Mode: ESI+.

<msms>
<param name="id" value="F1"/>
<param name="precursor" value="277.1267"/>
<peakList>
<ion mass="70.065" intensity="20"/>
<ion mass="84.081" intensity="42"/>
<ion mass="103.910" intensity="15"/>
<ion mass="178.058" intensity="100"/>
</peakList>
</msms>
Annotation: Ion C11H18N4NaO3+, likely [M+Na]+ of C11H18N4O3; structure open. Another ion of the same compound would help confirm this. tR 689 s. Collision energy 50.
Annotated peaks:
  70.065 = C4H8N+
  84.081 = C5H10N+ (loss of C6H8N3NaO3)
  178.058 = C6H9N3NaO2+ (loss of C5H9NO)

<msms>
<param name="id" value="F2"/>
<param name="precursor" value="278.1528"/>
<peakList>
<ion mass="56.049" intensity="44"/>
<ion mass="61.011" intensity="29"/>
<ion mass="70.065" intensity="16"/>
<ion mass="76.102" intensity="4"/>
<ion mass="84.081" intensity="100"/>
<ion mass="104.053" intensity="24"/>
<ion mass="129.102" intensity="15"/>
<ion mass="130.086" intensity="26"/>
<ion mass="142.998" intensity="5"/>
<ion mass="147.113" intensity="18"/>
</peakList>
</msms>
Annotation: [M+H]+ of C11H23N3O3S; a weak lead is methionyllysine, CSCCC(N)C(=O)NC(CCCCN)C(=O)O or something close to it. Class: Carboxylic acids and derivatives. tR 693 s. Collision energy 50.
Annotated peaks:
  56.049 = C3H6N+
  61.011 = C2H5S+
  70.065 = C4H8N+
  84.081 = C5H10N+ (loss of C6H14N2O3S)
  104.053 = C4H10NS+ (loss of C7H14N2O3)
  129.102 = C6H13N2O+ (loss of C5H11NO2S)
  130.086 = C6H12NO2+ (loss of C5H12N2OS)
  147.113 = C6H15N2O2+ (loss of C5H9NOS)
Ranked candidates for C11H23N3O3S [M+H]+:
  methionyllysine, CSCCC(N)C(=O)NC(CCCCN)C(=O)O 66%
  none of these 34%

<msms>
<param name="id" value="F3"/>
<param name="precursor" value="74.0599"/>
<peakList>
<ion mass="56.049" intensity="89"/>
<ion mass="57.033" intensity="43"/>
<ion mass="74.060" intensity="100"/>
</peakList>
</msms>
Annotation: Ion C3H8NO+, likely [M+H]+ of C3H7NO; structure open. tR 693 s. Collision energy 50.
Annotated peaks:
  56.049 = C3H6N+ (loss of H2O)
  57.033 = C3H5O+ (loss of NH3)
  74.060 = C3H8NO+ precursor
Ranked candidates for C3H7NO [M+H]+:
  Aminoacetone, CC(=O)CN 39%
  Propanamide, CCC(N)=O 9%
  2-aminoprop-2-en-1-ol, C=C(N)CO 3%
  none of these 49%

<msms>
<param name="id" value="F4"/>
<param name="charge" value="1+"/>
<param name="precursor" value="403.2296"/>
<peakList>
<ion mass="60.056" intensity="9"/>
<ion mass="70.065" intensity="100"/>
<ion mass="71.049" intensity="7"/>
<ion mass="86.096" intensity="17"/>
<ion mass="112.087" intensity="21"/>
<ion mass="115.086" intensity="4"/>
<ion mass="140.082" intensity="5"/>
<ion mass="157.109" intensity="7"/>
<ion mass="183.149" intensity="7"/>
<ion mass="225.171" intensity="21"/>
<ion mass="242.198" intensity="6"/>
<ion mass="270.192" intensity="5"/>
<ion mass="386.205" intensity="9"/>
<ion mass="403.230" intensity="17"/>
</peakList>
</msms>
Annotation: [M+H]+ of C16H30N6O6; a weak lead is Arg-Ile-Asp, CCC(C)C(NC(=O)C(N)CCCN=C(N)N)C(=O)NC(CC(=O)O)C(=O)O or something close to it. tR 689 s. Collision energy 50.
Annotated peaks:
  70.065 = C4H8N+
  71.049 = C4H7O+
  86.096 = C5H12N+
  112.087 = C5H10N3+
  115.086 = C5H11N2O+
  140.082 = C6H10N3O+
  157.109 = C6H13N4O+
  183.149 = C10H19N2O+
  225.171 = C11H21N4O+ (loss of C5H10N2O5)
  242.198 = C11H24N5O+ (loss of C5H7NO5)
  270.192 = C12H24N5O2+ (loss of C4H7NO4)
  403.230 = C16H31N6O6+ precursor
Ranked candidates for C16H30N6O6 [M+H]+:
  Arg-Ile-Asp, CCC(C)C(NC(=O)C(N)CCCN=C(N)N)C(=O)NC(CC(=O)O)C(=O)O 27%
  Arg-Leu-Asp, CC(C)CC(NC(=O)C(N)CCCN=C(N)N)C(=O)NC(CC(=O)O)C(=O)O 6%
  none of these 67%

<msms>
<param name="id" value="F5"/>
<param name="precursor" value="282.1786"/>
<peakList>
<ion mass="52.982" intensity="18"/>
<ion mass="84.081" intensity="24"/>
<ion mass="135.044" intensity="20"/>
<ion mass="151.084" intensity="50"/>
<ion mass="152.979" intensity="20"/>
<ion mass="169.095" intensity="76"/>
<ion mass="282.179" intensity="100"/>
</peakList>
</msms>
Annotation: Ion C12H25N3NaO3+, likely [M+Na]+ of C12H25N3O3; structure open. This scan alone may not settle the call. tR 694 s. Collision energy 50.
Annotated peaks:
  84.081 = C5H10N+ (loss of C7H15N2NaO3)
  135.044 = C8H7O2+ (loss of C4H18N3NaO)
  151.084 = C6H12N2NaO+ (loss of C6H13NO2)
  169.095 = C6H14N2NaO2+ (loss of C6H11NO)
  282.179 = C12H25N3NaO3+ precursor

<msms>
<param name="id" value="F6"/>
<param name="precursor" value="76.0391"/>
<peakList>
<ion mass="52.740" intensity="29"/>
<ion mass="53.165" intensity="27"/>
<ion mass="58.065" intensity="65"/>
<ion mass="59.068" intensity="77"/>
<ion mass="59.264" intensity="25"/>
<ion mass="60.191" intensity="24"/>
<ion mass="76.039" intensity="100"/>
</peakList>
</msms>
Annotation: Ion formula probably C2H6NO2+. Much of the strong signal is not assigned to this ion. tR 690 s. Collision energy 50.

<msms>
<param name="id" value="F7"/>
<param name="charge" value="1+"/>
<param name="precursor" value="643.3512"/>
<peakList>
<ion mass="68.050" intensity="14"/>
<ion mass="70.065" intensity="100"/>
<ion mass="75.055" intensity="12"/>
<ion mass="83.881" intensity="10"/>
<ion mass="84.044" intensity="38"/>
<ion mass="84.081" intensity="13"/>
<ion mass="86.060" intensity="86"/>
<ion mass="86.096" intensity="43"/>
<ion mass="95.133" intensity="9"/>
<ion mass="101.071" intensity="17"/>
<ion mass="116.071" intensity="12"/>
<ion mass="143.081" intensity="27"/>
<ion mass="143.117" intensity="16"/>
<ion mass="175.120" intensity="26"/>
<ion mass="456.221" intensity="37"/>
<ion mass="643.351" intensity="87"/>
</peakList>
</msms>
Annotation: Ion C26H47N10O9+, likely [M+H]+ of C26H46N10O9; structure open. tR 693 s. Collision energy 50.
Annotated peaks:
  68.050 = C4H6N+
  70.065 = C4H8N+
  75.055 = C2H7N2O+
  84.044 = C4H6NO+
  84.081 = C5H10N+
  86.060 = C4H8NO+
  86.096 = C5H12N+
  101.071 = C4H9N2O+
  116.071 = C5H10NO2+
  143.081 = C6H11N2O2+
  143.117 = C7H15N2O+
  643.351 = C26H47N10O9+ precursor

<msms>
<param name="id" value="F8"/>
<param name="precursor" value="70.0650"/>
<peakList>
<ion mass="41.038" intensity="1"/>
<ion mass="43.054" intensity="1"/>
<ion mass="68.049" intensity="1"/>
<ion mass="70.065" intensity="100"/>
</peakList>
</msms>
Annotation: Composition C4H8N+; not identified further. Possibly formed in the source. tR 691 s. Collision energy 50.
Annotated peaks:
  41.038 = C3H5+ (loss of CH3N)
  43.054 = C3H7+ (loss of HCN)
  70.065 = C4H8N+ precursor

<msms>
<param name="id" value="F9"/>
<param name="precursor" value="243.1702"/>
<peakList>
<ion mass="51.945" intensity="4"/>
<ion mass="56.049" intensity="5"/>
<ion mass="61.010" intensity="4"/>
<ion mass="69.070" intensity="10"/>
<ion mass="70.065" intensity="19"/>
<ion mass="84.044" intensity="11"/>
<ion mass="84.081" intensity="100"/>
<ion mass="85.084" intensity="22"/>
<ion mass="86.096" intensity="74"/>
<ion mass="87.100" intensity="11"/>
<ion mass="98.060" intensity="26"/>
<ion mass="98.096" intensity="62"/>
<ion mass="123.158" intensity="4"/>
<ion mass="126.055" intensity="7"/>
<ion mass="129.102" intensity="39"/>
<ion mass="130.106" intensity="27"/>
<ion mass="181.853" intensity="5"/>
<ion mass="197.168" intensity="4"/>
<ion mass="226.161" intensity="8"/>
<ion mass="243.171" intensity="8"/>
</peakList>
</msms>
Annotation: Ion C12H23N2O3+, likely [M+H]+ of C12H22N2O3; structure open. Class: Carboxylic acids and derivatives. The spectrum may be mixed. tR 689 s. Collision energy 50.
Annotated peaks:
  56.049 = C3H6N+ (loss of C9H17NO3)
  69.070 = C5H9+ (loss of C7H14N2O3)
  70.065 = C4H8N+ (loss of C8H15NO3)
  84.044 = C4H6NO+ (loss of C8H17NO2)
  84.081 = C5H10N+ (loss of C7H13NO3)
  86.096 = C5H12N+ (loss of C7H11NO3)
  98.060 = C5H8NO+ (loss of C7H15NO2)
  98.096 = C6H12N+ (loss of C6H11NO3)
  126.055 = C6H8NO2+ (loss of C6H15NO)
  129.102 = C6H13N2O+ (loss of C6H10O2)
  243.171 = C12H23N2O3+ precursor

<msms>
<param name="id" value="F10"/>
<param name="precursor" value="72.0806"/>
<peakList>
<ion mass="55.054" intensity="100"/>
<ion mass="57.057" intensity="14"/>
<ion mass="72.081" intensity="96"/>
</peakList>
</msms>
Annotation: Composition C4H10N+; not identified further. Possibly formed in the source. tR 691 s. Collision energy 50.
Annotated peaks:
  55.054 = C4H7+ (loss of NH3)
  72.081 = C4H10N+ precursor

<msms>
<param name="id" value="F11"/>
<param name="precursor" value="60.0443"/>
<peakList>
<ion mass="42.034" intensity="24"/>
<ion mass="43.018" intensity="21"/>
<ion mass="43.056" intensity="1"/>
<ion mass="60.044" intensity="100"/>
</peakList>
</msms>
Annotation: Composition C2H6NO+; not identified further. Possibly formed in the source. tR 689 s. Collision energy 50.
Annotated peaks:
  42.034 = C2H4N+ (loss of H2O)
  43.018 = C2H3O+ (loss of NH3)
  60.044 = C2H6NO+ precursor

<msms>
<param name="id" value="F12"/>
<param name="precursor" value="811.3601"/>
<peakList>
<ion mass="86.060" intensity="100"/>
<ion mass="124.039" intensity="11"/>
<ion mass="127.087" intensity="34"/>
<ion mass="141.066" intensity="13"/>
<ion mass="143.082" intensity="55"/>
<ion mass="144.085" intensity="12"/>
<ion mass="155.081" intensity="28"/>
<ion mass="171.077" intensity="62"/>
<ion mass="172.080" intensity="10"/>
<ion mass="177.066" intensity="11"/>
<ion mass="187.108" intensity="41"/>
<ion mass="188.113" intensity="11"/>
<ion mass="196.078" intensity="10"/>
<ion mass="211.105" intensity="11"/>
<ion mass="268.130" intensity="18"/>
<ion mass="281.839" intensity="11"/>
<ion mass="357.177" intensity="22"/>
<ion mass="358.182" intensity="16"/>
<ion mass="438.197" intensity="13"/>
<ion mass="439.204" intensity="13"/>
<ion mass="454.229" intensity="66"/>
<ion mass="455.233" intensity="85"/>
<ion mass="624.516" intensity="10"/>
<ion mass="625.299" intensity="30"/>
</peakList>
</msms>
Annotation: Small ions: 155.081 C7H11N2O2+, 143.082 C6H11N2O2+, 141.066 C6H9N2O2+, 124.039 C6H6NO2+, 86.060 C4H8NO+. No formula scored well. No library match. tR 693 s. Collision energy 50.

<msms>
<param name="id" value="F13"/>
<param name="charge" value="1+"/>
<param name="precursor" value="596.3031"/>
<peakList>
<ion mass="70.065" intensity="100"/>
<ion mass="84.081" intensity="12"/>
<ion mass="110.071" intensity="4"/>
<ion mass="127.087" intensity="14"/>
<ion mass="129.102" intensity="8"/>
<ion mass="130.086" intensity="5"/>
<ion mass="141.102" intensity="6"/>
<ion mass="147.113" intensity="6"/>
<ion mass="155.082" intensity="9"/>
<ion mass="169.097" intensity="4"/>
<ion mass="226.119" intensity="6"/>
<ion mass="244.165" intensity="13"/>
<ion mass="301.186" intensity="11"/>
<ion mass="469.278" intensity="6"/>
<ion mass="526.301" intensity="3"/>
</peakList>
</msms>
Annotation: Small ions: 147.113 C6H15N2O2+, 141.102 C7H13N2O+, 129.102 C6H13N2O+, 127.087 C6H11N2O+, 84.081 C5H10N+, 70.065 C4H8N+. Possible markers: 70.065 (proline immonium). Ranked ion formulas (unconfirmed): C26H42N7O9+ 0.16. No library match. tR 689 s. Collision energy 50.

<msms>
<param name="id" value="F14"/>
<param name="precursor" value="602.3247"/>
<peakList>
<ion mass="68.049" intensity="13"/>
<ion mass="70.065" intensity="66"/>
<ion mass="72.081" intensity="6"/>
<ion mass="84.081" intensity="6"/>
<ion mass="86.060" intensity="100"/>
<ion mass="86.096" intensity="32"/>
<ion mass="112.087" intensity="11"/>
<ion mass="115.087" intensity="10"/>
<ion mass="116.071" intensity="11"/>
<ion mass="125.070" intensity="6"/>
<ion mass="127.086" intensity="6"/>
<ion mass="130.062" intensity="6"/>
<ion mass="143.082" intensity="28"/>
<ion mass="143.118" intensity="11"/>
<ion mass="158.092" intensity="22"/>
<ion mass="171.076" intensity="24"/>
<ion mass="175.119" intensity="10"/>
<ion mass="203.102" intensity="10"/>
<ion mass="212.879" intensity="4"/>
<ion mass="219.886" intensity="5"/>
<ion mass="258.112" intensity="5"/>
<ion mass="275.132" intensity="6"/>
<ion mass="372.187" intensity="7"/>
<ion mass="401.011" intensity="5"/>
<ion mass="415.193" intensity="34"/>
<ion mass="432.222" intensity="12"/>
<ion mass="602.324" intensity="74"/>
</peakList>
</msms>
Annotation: Ion C24H44N9O9+, likely [M+H]+ of C24H43N9O9; structure open. tR 692 s. Collision energy 50.
Annotated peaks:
  68.049 = C4H6N+
  70.065 = C4H8N+
  72.081 = C4H10N+
  84.081 = C5H10N+
  86.060 = C4H8NO+
  86.096 = C5H12N+
  112.087 = C5H10N3+
  115.087 = C5H11N2O+
  116.071 = C5H10NO2+
  125.070 = C6H9N2O+
  127.086 = C6H11N2O+
  143.082 = C6H11N2O2+
  143.118 = C7H15N2O+
  158.092 = C6H12N3O2+
  171.076 = C7H11N2O3+
  175.119 = C6H15N4O2+
  203.102 = C8H15N2O4+
  258.112 = C15H16NO3+
  372.187 = C15H26N5O6+
  415.193 = C16H27N6O7+ (loss of C8H17N3O2)
  602.324 = C24H44N9O9+ precursor

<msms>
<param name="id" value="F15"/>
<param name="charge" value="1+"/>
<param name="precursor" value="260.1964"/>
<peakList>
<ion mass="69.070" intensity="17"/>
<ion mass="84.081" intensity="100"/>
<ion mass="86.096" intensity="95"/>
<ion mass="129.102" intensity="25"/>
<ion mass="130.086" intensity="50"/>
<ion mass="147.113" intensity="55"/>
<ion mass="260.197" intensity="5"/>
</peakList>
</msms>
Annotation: Ion C12H26N3O3+, likely [M+H]+ of C12H25N3O3; structure open. tR 693 s. Collision energy 50.
Annotated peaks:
  69.070 = C5H9+ (loss of C7H17N3O3)
  84.081 = C5H10N+ (loss of C7H16N2O3)
  86.096 = C5H12N+ (loss of C7H14N2O3)
  129.102 = C6H13N2O+ (loss of C6H13NO2)
  130.086 = C6H12NO2+ (loss of C6H14N2O)
  147.113 = C6H15N2O2+ (loss of C6H11NO)
  260.197 = C12H26N3O3+ precursor
Ranked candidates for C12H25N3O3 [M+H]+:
  isoleucyl-lysine, CCC(C)C(N)C(=O)NC(CCCCN)C(=O)O 20%
  leucyllysine, CC(C)CC(N)C(=O)NC(CCCCN)C(=O)O 12%
  none of these 68%

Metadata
Organism or sample type: Escherichia coli
MS platform: Thermo Orbitrap Exploris 240
Strain: clinical isolate
Dose: 4x MIC
Time: 0 h
Material: culture supernatant
Dataset: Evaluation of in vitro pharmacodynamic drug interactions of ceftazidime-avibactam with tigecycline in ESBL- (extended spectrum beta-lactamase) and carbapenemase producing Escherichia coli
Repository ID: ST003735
